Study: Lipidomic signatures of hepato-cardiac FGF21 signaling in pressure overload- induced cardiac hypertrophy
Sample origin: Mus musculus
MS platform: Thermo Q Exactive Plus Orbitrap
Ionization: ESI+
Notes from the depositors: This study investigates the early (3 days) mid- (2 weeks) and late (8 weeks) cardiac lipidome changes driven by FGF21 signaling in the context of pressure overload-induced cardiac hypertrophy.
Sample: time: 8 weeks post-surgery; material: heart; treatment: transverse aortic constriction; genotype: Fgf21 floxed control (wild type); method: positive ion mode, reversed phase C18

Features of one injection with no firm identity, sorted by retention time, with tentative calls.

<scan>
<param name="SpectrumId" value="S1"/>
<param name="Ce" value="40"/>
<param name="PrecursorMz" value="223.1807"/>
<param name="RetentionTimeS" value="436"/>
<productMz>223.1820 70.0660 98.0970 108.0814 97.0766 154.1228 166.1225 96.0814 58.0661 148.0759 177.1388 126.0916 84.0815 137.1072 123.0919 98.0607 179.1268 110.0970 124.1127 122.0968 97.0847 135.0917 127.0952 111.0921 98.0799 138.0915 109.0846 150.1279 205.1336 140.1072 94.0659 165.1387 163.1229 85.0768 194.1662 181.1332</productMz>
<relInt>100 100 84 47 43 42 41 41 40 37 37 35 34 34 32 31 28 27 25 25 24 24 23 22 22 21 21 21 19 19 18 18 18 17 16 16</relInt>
<assignment>"C13H23N2O+ precursor" "C4H8N+" "C6H12N+" "C7H10N+" "C5H9N2+" "C9H16NO+" "" "C6H10N+" "C3H8N+" "" "C11H17N2+" "C7H12NO+" "C5H10N+" "C8H13N2+" "C7H11N2+" "C5H8NO+" "" "C7H12N+" "C8H14N+" "" "" "" "" "C6H11N2+" "" "C8H12NO+" "" "C10H16N+" "" "C8H14NO+" "C6H8N+" "C10H17N2+" "C10H15N2+" "C4H9N2+" "" ""</assignment>
</scan>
Tentative composition C13H23N2O+. This ion alone may not settle the call. The spectrum may be mixed.

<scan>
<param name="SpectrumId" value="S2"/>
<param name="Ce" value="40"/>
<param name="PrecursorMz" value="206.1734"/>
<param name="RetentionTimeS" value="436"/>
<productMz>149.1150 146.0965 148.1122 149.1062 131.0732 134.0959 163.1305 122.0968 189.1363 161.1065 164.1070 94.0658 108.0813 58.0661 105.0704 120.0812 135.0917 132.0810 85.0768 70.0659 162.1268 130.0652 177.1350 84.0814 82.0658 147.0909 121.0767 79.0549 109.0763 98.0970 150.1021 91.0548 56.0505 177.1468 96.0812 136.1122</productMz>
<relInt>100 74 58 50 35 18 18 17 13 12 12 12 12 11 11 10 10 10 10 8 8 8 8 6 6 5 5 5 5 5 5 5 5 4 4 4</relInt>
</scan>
Unknown. The spectrum may be mixed.

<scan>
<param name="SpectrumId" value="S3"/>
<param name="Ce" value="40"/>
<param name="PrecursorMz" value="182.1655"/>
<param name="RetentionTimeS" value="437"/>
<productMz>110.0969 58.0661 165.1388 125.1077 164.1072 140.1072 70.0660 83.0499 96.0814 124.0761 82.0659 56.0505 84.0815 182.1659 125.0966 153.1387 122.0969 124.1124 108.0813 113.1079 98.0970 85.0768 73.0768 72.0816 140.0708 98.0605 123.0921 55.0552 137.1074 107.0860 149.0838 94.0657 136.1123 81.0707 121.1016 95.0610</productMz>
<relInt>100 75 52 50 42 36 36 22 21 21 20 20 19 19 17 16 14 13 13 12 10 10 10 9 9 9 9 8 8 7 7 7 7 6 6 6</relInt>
<assignment>"C7H12N+" "C3H8N+" "C10H17N2+" "C7H13N2+" "" "" "C4H8N+" "" "C6H10N+" "" "C5H8N+" "C3H6N+" "C5H10N+" "C10H20N3+ precursor" "" "C9H17N2+" "" "C8H14N+" "C7H10N+" "C6H13N2+" "C6H12N+" "C4H9N2+" "C3H9N2+" "C4H10N+" "" "" "C7H11N2+" "C4H7+" "C8H13N2+" "C8H11+" "" "C6H8N+" "C9H14N+" "C6H9+" "C9H13+" "C5H7N2+"</assignment>
</scan>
Likely formula C10H19N3 ([M+H]+, ion C10H20N3+). The spectrum may be mixed.

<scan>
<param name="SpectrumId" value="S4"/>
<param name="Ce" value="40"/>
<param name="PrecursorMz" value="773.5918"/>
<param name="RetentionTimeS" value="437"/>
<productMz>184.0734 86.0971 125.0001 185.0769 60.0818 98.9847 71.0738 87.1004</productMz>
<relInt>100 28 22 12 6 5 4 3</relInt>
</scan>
Tentative composition C43H83NO8P+.

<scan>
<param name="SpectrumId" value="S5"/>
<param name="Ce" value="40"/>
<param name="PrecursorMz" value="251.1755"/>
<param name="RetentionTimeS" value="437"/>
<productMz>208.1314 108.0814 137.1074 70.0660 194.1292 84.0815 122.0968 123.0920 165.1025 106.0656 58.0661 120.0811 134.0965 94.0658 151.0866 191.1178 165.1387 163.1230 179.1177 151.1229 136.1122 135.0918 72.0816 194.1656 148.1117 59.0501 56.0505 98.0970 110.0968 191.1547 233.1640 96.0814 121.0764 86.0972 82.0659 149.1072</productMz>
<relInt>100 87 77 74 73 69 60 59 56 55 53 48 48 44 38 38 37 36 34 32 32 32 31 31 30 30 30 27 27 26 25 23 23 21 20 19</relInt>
<assignment>"" "C7H10N+" "C8H13N2+" "C4H8N+" "" "C5H10N+" "" "C7H11N2+" "C9H13N2O+" "C7H8N+" "C3H8N+" "" "" "C6H8N+" "C8H11N2O+" "" "C10H17N2+" "C10H15N2+" "" "C9H15N2+" "C9H14N+" "" "C4H10N+" "" "" "C3H7O+" "C3H6N+" "C6H12N+" "C7H12N+" "C12H19N2+" "" "C6H10N+" "C7H9N2+" "C5H12N+" "C5H8N+" "C9H13N2+"</assignment>
</scan>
Tentative composition C14H23N2O2+. This spectrum alone may not be enough to confirm it. The spectrum may be mixed.

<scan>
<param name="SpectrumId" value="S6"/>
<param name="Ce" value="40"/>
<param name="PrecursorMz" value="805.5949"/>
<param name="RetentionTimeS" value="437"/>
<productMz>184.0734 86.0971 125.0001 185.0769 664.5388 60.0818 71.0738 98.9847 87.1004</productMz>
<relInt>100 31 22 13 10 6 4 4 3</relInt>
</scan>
Tentative composition C47H83NO7P+.

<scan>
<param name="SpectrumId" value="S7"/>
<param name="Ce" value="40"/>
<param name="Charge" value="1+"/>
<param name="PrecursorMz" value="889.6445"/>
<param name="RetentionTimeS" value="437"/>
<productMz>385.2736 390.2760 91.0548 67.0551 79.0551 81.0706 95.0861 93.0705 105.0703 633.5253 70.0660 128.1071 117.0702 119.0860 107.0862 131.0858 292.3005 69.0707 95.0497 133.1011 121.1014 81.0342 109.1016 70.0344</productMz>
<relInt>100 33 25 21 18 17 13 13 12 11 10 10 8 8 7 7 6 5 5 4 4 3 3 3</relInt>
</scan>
Low-mass fragments fit 131.0858 C10H11+, 119.0860 C9H11+, 117.0702 C9H9+, 107.0862 C8H11+, 105.0703 C8H9+, 95.0861 C7H11+, 93.0705 C7H9+, 91.0548 C7H7+, 81.0706 C6H9+, 79.0551 C6H7+, 70.0660 C4H8N+, 69.0707 C5H9+, 67.0551 C5H7+.

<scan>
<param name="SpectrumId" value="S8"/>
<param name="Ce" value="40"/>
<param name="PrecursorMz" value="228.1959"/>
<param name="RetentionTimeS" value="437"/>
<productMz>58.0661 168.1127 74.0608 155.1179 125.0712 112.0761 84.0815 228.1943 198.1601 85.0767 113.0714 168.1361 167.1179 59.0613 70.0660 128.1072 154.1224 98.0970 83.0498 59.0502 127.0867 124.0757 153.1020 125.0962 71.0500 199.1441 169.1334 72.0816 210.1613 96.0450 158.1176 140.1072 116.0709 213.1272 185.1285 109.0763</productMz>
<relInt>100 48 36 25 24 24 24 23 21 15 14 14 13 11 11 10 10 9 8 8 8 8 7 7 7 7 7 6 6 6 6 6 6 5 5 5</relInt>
<assignment>"C3H8N+" "" "C3H8NO+" "" "" "C6H10NO+" "C5H10N+" "C13H26NO2+ precursor" "" "" "" "" "" "" "C4H8N+" "C7H14NO+" "" "C6H12N+" "C5H7O+" "C3H7O+" "" "C7H10NO+" "" "C8H13O+" "C4H7O+" "" "" "C4H10N+" "" "C5H6NO+" "C8H16NO2+" "C8H14NO+" "C5H10NO2+" "" "" ""</assignment>
</scan>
Tentative composition C13H26NO2+. The spectrum may be mixed.

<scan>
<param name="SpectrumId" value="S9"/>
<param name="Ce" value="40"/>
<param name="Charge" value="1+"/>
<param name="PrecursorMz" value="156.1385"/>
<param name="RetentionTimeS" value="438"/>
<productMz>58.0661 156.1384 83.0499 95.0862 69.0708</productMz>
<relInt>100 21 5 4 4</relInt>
<assignment>"C3H8N+" "C9H18NO+ precursor" "C5H7O+" "C7H11+" ""</assignment>
</scan>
[M+H]+ of C9H17NO, probably Triacetonamine, CC1(C)CC(=O)CC(C)(C)N1. Likely class: Piperidines.
Possible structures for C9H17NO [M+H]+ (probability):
Triacetonamine, CC1(C)CC(=O)CC(C)(C)N1, p=0.85
none of these, p=0.15

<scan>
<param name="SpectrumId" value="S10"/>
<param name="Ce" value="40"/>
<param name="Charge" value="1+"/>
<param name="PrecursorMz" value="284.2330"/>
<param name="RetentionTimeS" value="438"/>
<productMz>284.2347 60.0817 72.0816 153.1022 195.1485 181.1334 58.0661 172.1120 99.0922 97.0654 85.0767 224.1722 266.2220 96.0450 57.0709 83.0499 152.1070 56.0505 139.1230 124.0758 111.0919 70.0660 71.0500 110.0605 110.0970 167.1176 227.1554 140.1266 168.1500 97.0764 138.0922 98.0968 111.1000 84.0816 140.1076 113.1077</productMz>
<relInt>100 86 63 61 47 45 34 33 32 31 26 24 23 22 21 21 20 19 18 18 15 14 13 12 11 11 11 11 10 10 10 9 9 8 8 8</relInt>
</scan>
Low-mass fragments fit 168.1500 C9H18N3+, 140.1076 C8H14NO+, 138.0922 C8H12NO+, 113.1077 C6H13N2+, 111.0919 C6H11N2+, 110.0970 C7H12N+, 110.0605 C6H8NO+, 99.0922 C5H11N2+, 98.0968 C6H12N+, 97.0764 C5H9N2+, 97.0654 C6H9O+, 96.0450 C5H6NO+, 85.0767 C4H9N2+, 84.0816 C5H10N+, 83.0499 C5H7O+, 72.0816 C4H10N+, 71.0500 C4H7O+, 70.0660 C4H8N+, 60.0817 C3H10N+, 58.0661 C3H8N+, 57.0709 C4H9+, 56.0505 C3H6N+. The spectrum may be mixed.

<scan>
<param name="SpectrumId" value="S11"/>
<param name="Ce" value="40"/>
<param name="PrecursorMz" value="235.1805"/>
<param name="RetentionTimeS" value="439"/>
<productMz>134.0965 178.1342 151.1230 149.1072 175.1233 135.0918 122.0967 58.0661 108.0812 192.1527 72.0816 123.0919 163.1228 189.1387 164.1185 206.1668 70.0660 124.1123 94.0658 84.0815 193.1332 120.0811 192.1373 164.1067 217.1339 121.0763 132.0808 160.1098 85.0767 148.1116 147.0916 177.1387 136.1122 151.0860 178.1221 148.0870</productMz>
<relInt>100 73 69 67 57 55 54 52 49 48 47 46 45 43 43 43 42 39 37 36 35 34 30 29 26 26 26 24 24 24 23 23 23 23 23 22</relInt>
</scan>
Precursor loses C3H6 to 193.1332, C2H6O to 189.1387. Low-mass fragments fit 164.1185 C9H14N3+, 136.1122 C9H14N+, 132.0808 C9H10N+, 124.1123 C8H14N+, 123.0919 C7H11N2+, 121.0763 C7H9N2+, 108.0812 C7H10N+, 94.0658 C6H8N+, 85.0767 C4H9N2+, 84.0815 C5H10N+, 72.0816 C4H10N+, 70.0660 C4H8N+, 58.0661 C3H8N+. The spectrum may be mixed.

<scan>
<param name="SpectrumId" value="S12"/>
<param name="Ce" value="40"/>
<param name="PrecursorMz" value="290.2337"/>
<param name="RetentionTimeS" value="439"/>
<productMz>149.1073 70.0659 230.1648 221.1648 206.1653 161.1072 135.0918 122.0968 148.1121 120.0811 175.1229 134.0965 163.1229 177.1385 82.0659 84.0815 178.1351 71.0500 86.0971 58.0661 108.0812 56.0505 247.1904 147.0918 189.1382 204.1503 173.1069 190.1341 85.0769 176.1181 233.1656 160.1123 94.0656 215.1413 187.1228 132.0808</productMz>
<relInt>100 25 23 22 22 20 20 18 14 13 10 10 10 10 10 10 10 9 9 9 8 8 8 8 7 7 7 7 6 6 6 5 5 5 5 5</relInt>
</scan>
Low-mass fragments fit 147.0918 C9H11N2+, 86.0971 C5H12N+, 85.0769 C4H9N2+, 84.0815 C5H10N+, 82.0659 C5H8N+, 71.0500 C4H7O+, 70.0659 C4H8N+, 58.0661 C3H8N+. The spectrum may be mixed.

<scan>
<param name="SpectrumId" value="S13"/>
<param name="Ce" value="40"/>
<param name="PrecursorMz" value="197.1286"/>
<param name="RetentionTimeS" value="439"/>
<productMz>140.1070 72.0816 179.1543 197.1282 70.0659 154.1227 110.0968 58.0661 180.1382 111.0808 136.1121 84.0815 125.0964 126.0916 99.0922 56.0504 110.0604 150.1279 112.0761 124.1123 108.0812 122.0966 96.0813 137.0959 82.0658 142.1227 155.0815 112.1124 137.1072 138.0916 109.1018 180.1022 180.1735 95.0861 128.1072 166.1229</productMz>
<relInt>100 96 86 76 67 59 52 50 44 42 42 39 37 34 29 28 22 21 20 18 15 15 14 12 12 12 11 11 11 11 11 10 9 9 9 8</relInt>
<assignment>"C8H14NO+" "C4H10N+" "" "C10H17N2O2+ precursor" "C4H8N+" "C9H16NO+" "C7H12N+" "C3H8N+" "" "C7H11O+" "C9H14N+" "C5H10N+" "C8H13O+" "C7H12NO+" "C5H11N2+" "C3H6N+" "C6H8NO+" "" "C6H10NO+" "C8H14N+" "C7H10N+" "" "C6H10N+" "C9H13O+" "C5H8N+" "C8H16NO+" "C7H11N2O2+" "C7H14N+" "C8H13N2+" "C8H12NO+" "C8H13+" "C10H14NO2+" "" "C7H11+" "C7H14NO+" ""</assignment>
</scan>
Tentative composition C10H17N2O2+. The spectrum may be mixed.

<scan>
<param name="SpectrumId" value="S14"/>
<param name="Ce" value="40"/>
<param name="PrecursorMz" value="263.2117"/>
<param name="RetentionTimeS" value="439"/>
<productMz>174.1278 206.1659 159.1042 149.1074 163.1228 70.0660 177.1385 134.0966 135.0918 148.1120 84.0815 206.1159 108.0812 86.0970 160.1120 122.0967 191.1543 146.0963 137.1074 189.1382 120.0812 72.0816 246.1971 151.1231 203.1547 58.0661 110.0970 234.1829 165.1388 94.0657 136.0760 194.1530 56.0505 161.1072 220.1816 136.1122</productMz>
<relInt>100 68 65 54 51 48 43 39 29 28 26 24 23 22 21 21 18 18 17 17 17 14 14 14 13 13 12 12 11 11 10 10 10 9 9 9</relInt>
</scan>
Low-mass fragments fit 137.1074 C8H13N2+, 136.1122 C9H14N+, 110.0970 C7H12N+, 108.0812 C7H10N+, 94.0657 C6H8N+, 86.0970 C5H12N+, 84.0815 C5H10N+, 72.0816 C4H10N+, 70.0660 C4H8N+, 58.0661 C3H8N+, 56.0505 C3H6N+. The spectrum may be mixed.

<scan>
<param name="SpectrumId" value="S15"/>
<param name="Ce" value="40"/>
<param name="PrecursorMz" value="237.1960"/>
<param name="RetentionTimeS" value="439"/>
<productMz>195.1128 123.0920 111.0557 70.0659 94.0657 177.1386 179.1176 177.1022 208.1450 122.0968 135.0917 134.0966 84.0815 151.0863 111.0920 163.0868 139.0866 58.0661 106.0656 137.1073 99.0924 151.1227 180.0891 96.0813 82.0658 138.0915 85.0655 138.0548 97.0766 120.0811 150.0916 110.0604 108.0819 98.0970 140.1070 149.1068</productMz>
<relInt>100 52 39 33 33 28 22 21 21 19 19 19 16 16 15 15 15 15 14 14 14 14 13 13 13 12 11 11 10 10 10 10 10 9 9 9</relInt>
<assignment>"" "C7H11N2+" "C5H7N2O+" "C4H8N+" "C6H8N+" "" "" "" "" "" "" "" "C5H10N+" "" "C6H11N2+" "" "C7H11N2O+" "C3H8N+" "C7H8N+" "C8H13N2+" "C5H11N2+" "" "" "C6H10N+" "C5H8N+" "C8H12NO+" "C5H9O+" "" "C5H9N2+" "" "C9H12NO+" "C6H8NO+" "C7H10N+" "C6H12N+" "C8H14NO+" ""</assignment>
</scan>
Tentative composition C14H25N2O+. This ion alone may not settle the call. The spectrum may be mixed.

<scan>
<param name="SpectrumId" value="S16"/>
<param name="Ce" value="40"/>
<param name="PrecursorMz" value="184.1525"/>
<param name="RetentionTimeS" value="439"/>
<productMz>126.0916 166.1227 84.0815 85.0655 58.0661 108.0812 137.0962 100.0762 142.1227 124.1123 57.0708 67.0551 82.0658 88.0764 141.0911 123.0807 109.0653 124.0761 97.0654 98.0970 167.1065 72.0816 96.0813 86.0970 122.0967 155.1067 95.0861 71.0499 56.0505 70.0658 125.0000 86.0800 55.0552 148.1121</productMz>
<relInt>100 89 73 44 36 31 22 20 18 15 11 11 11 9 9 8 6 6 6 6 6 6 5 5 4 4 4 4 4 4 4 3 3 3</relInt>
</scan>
Tentative composition C10H19N2O+. The selected precursor is its M+1 isotope peak. The spectrum may be mixed.
